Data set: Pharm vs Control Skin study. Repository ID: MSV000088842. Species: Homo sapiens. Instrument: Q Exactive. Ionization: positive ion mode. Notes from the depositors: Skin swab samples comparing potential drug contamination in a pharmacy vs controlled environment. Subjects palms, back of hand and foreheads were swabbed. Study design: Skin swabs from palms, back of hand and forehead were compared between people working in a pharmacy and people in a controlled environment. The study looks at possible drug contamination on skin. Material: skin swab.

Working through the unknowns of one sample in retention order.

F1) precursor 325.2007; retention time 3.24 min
strong (>30%): 73.029 [C3H5O2+] 87.044 [C4H7O2+] 89.060 99.044 [C5H7O2+] 133.086 289.180 [C18H25O3+ (loss of 2 H2O)] 325.201 [C18H29O5+ (precursor)]
medium (5-30%): 71.050 [C4H7O+] 81.070 [C6H9+] 85.065 [C5H9O+] 93.070 [C7H9+] 95.049 [C6H7O+] 95.086 [C7H11+] 97.065 [C6H9O+] 102.068 109.065 [C7H9O+] 109.101 [C8H13+] 119.086 [C9H11+] 121.101 [C9H13+] 123.080 [C8H11O+] 125.096 [C8H13O+] 137.096 [C9H13O+] 145.101 [C11H13+] 149.096 [C10H13O+] 179.107 [C11H15O2+] 205.122 [C13H17O2+] 223.133 [C13H19O3+] 307.191 [C18H27O4+ (loss of H2O)]
Annotation: The ion is C18H29O5+. This scan alone may not settle the call. Confidence 0.91.

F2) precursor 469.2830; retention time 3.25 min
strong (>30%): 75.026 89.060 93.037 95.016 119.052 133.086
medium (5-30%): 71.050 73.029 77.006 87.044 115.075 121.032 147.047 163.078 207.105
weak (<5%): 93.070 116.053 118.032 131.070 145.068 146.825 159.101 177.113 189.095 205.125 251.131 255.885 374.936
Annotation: By mass alone: 133.086 C6H13O3+, 115.075 C6H11O2+, 89.060 C4H9O2+, 87.044 C4H7O2+, 73.029 C3H5O2+, 71.050 C4H7O+. Candidate ion formulas, none certain: C22H45O8S+ (95% of fragment height). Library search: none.

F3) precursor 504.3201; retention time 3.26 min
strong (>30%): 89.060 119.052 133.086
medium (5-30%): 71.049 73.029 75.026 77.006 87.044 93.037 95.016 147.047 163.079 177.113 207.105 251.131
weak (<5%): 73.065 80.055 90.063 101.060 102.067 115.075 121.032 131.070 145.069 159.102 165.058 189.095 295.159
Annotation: By mass alone: 133.086 C6H13O3+, 89.060 C4H9O2+, 87.044 C4H7O2+, 73.029 C3H5O2+, 71.049 C4H7O+. No formula scored well. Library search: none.

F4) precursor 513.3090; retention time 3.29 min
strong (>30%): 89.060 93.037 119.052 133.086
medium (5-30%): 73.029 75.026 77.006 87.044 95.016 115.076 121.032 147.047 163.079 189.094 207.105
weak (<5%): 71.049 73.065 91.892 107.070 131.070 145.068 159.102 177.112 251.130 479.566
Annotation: Candidate ion formulas, none certain: C24H49O9S+ (100% of fragment height). Top candidate: [M+H]+ of C24H48O9S. Under C24H49O9S+: assigned ions: 207.105 C9H19O3S+, 189.094 C9H17O2S+, 163.079 C7H15O2S+, 147.047 C6H11O2S+, 145.068 C7H13OS+, 133.086 C6H13O3+, 121.032 C4H9O2S+, 119.052 C5H11OS+, 115.076 C6H11O2+, 95.016 C2H7O2S+, 93.037 C3H9OS+, 89.060 C4H9O2+, 87.044 C4H7O2+, 77.006 C2H5OS+, 75.026 C3H7S+, 73.029 C3H5O2+, 71.049 C4H7O+. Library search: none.

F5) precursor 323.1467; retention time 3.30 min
strong (>30%): 323.147 [C15H24NaO6+ (precursor)]
medium (5-30%): 81.070 [C6H9+] 83.049 [C5H7O+] 85.065 [C5H9O+] 93.070 [C7H9+] 95.049 [C6H7O+] 95.085 [C7H11+] 97.065 [C6H9O+] 99.044 [C5H7O2+] 107.085 [C8H11+] 109.065 [C7H9O+] 111.080 [C7H11O+] 121.064 123.080 [C8H11O+] 125.060 [C7H9O2+] 125.096 [C8H13O+] 135.081 [C9H11O+] 137.060 [C8H9O2+] 149.096 [C10H13O+] 153.092 [C9H13O2+] 165.055 [C9H9O3+] 167.071 [C9H11O3+] 167.108 263.128 [C15H19O4+ (loss of H5NaO2)] 305.174
weak (<5%): 91.890 163.075 [C10H11O2+] 177.090
Annotation: C15H24NaO6+; most likely C15H24O6 as [M+Na]+. No structure assigned. Confidence 0.76.

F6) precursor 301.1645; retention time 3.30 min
strong (>30%): 86.024 135.117 [C10H15+] 155.082 163.112 [C11H15O+] 227.128 [C12H19O4+ (loss of C3H6O2)] 269.186
medium (5-30%): 79.055 [C6H7+] 81.070 [C6H9+] 84.081 93.070 [C7H9+] 95.049 [C6H7O+] 95.086 [C7H11+] 99.044 [C5H7O2+] 107.049 [C7H7O+] 107.086 [C8H11+] 119.085 [C9H11+] 125.096 [C8H13O+] 139.076 [C8H11O2+] 145.101 [C11H13+] 153.070 [C12H9+] 181.065 181.123 [C11H17O2+] 211.076 213.091 [C14H13O2+ (loss of CH12O4)] 226.063 241.086 266.147 283.155 [C15H23O5+ (loss of H2O)]
Annotation: C15H25O6+; most likely C15H24O6 as [M+H]+. No structure assigned. Confidence 0.73.

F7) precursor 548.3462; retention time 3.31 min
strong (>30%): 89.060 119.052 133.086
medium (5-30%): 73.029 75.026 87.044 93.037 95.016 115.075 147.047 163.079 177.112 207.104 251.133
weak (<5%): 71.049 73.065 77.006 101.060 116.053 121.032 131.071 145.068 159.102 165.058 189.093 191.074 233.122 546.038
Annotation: By mass alone: 133.086 C6H13O3+, 115.075 C6H11O2+, 89.060 C4H9O2+, 87.044 C4H7O2+, 73.029 C3H5O2+. No formula scored well. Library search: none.

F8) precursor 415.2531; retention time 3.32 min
strong (>30%): 89.060 [C4H9O2+ (*CCOCCO)] 133.086 [C6H13O3+ (*CCOCCOCCO)]
medium (5-30%): 69.010 81.070 [C6H9+] 82.033 83.086 [C6H11+] 95.086 [C7H11+] 111.080 [C7H11O+] 125.096 [C8H13O+] 139.076 [C8H11O2+] 161.965 167.070 [C9H11O3+] 181.049 [C9H9O4+] 195.065 [C10H11O4+] 209.117 [C12H17O3+] 232.775 235.096
Annotation: [M+H]+ of C18H38O10, probably Nonaethylene glycol, OCCOCCOCCOCCOCCOCCOCCOCCOCCO. Confidence 0.77.
Structure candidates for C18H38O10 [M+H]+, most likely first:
  Nonaethylene glycol, OCCOCCOCCOCCOCCOCCOCCOCCOCCO: 77%
  something else: 23%

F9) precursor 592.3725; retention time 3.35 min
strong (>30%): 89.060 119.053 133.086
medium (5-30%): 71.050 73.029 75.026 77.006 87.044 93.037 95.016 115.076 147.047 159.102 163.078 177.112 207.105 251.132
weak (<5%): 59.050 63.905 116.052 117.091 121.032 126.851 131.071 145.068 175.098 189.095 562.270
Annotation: By mass alone: 159.102 C8H15O3+, 133.086 C6H13O3+, 115.076 C6H11O2+, 89.060 C4H9O2+, 87.044 C4H7O2+, 73.029 C3H5O2+, 71.050 C4H7O+. No formula scored well. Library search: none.

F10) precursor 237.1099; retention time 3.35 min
strong (>30%): 237.110 [C11H18NaO4+ (precursor)]
medium (5-30%): 71.049 [C4H7O+] 81.070 [C6H9+] 85.065 [C5H9O+] 93.070 [C7H9+] 95.049 [C6H7O+] 97.065 [C6H9O+] 99.044 [C5H7O2+] 105.070 [C8H9+] 107.086 [C8H11+] 109.065 [C7H9O+] 119.086 [C9H11+] 121.065 [C8H9O+] 121.101 [C9H13+] 123.081 [C8H11O+] 125.060 [C7H9O2+] 131.086 [C10H11+] 133.101 [C10H13+] 137.096 [C9H13O+] 145.102 [C11H13+ (loss of H5NaO4)] 157.102 159.080 [C11H11O+ (loss of H7NaO3)] 159.117 161.096 [C11H13O+ (loss of H5NaO3)] 177.091 [C11H13O2+ (loss of H5NaO2)] 179.107 [C11H15O2+ (loss of H3NaO2)] 219.103 219.138
Annotation: C11H18NaO4+; most likely C11H18O4 as [M+Na]+. No structure assigned. This scan alone may not settle the call. Confidence 0.72.

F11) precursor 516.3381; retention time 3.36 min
strong (>30%): 87.044 [C4H7O2+] 89.060 [C4H9O2+] 133.086 [C6H13O3+]
medium (5-30%): 131.070 [C6H11O3+] 177.112 [C8H17O4+]
weak (<5%): 73.029 73.065 113.060 117.091 129.091 175.097
Annotation: Tentative composition C23H50NO11+. Confidence 0.67.
Structure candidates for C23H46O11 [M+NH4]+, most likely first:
  C=CCOCCOCCOCCOCCOCCOCCOCCOCCOCCOCCO: 15%
  C=C(C)OCCOCCOCCOCCOCCOCCOCCOCCOCCOCCO (in silico): 7%
  something else: 78%

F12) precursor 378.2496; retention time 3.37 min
strong (>30%): 59.050 [C3H7O+]
medium (5-30%): 55.055 [C4H7+] 83.049 [C5H7O+] 101.060 [C5H9O2+] 343.212 [C18H31O6+ (loss of H2O + NH3)]
weak (<5%): 67.055 83.086 85.065 93.070 95.086 [C7H11+] 99.044 107.086 109.921 125.097 146.841 215.129 297.993 329.950
Annotation: C18H36NO7+; most likely C18H32O7 as [M+NH4]+. No structure assigned. Confidence 0.82.

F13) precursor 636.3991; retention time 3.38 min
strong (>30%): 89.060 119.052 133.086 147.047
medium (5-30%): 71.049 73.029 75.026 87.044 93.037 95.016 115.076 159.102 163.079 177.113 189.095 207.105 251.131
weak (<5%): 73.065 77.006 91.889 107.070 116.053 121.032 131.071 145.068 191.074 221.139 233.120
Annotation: By mass alone: 159.102 C8H15O3+, 133.086 C6H13O3+, 115.076 C6H11O2+, 89.060 C4H9O2+, 87.044 C4H7O2+, 73.029 C3H5O2+, 71.049 C4H7O+. No formula scored well. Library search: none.

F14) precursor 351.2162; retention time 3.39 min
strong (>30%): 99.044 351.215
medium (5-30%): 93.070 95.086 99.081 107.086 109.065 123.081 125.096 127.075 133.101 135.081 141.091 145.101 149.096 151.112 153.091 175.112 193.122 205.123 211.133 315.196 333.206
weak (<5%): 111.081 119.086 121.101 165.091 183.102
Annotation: Precursor loses H2O to 333.206, 2 H2O to 315.196. Candidate ion formulas, none certain: C20H31O5+ (96% of fragment height). Under C20H31O5+: fragments: 333.206 C20H29O4+, 315.196 C20H27O3+, 211.133 C12H19O3+, 205.123 C13H17O2+, 193.122 C12H17O2+, 183.102 C10H15O3+, 175.112 C12H15O+, 165.091 C10H13O2+, 153.091 C9H13O2+, 151.112 C10H15O+, 149.096 C10H13O+, 145.101 C11H13+, 141.091 C8H13O2+, 135.081 C9H11O+, 133.101 C10H13+, 127.075 C7H11O2+, 125.096 C8H13O+, 123.081 C8H11O+, 121.101 C9H13+, 119.086 C9H11+, 111.081 C7H11O+, 109.065 C7H9O+, 107.086 C8H11+, 99.081 C6H11O+, 99.044 C5H7O2+, 95.086 C7H11+, 93.070 C7H9+. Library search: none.

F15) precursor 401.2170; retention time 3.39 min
strong (>30%): 97.065 [C6H9O+] 125.096 [C8H13O+] 139.075 [C8H11O2+] 245.139 [C12H21O5+]
medium (5-30%): 55.018 [C3H3O+] 55.055 [C4H7+] 83.086 [C6H11+] 97.101 [C7H13+] 107.049 [C7H7O+] 107.086 [C8H11+] 111.081 [C7H11O+] 157.086 [C8H13O3+] 167.071 [C9H11O3+] 171.102 [C9H15O3+] 189.112 [C9H17O4+] 217.087 [C13H13O3+] 227.128 [C12H19O4+] 315.087 330.110 383.149 401.218 [C20H33O8+ (precursor)]
weak (<5%): 57.034 67.054 79.054 [C6H7+] 93.070 121.065 [C8H9O+] 135.081 153.091
Annotation: Tentative composition C20H33O8+. The call may need more than this one scan. Confidence 0.51.

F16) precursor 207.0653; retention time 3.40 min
strong (>30%): 147.044 [C9H7O2+ (loss of C2H4O2)] 149.096 179.070 [C10H11O3+ (loss of CO)] 207.065 [C11H11O4+ (precursor)]
medium (5-30%): 91.054 [C7H7+] 119.049 [C8H7O+ (loss of C3H4O3)] 119.086 [C9H11+ (loss of C2O4)] 121.065 [C8H9O+ (loss of C3H2O3)] 121.101 123.044 [C7H7O2+ (loss of C4H4O2)] 123.080 [C8H11O+ (loss of C3O3)] 136.052 [C8H8O2+•] 147.117 149.060 [C9H9O2+ (loss of C2H2O2)] 151.076 [C9H11O2+ (loss of C2O2)] 164.047 [C9H8O3+•] 174.031 [C10H6O3+•] 189.127 192.042 [C10H8O4+•]
weak (<5%): 93.070 [C7H9+] 95.049 [C6H7O+] 99.044 [C5H7O2+] 107.086 [C8H11+ (loss of C3O4)] 109.065 [C7H9O+ (loss of C4H2O3)] 133.065 [C9H9O+ (loss of C2H2O3)] 149.023 [C8H5O3+ (loss of C3H6O)] 161.133 177.055 [C10H9O3+ (loss of CH2O)]
Annotation: The ion is C11H11O4+. Confidence 1.00.

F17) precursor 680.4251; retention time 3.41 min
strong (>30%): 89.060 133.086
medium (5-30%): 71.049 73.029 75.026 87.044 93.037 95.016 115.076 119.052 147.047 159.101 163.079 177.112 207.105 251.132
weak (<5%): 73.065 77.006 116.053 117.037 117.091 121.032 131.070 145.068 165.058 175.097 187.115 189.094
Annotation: By mass alone: 159.101 C8H15O3+, 133.086 C6H13O3+, 115.076 C6H11O2+, 89.060 C4H9O2+, 87.044 C4H7O2+, 73.029 C3H5O2+, 71.049 C4H7O+. No formula scored well. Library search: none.

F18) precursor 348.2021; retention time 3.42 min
strong (>30%): 97.101 [C7H13+] 125.060 [C7H9O2+] 125.096 [C8H13O+] 171.102 [C9H15O3+] 189.112 [C9H17O4+] 295.154 [C16H23O5+ (loss of 2 H2O + NH3)] 313.165 [C16H25O6+ (loss of H2O + NH3)]
medium (5-30%): 76.949 79.055 [C6H7+] 81.070 [C6H9+] 95.049 [C6H7O+] 97.065 [C6H9O+] 107.085 [C8H11+] 109.065 [C7H9O+] 135.081 [C9H11O+] 143.071 [C7H11O3+] 153.091 [C9H13O2+] 249.149 [C15H21O3+ (loss of CH9NO4)] 259.132 [C16H19O3+ (loss of H11NO4)] 277.144 [C16H21O4+ (loss of H9NO3)]
Annotation: Tentative composition C16H30NO7+.

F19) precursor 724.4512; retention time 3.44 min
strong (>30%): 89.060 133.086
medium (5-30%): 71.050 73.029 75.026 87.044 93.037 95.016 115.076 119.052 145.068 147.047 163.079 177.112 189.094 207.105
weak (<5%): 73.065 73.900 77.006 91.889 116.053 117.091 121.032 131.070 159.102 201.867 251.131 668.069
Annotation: By mass alone: 133.086 C6H13O3+, 115.076 C6H11O2+, 89.060 C4H9O2+, 87.044 C4H7O2+, 73.029 C3H5O2+, 71.050 C4H7O+. No formula scored well. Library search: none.
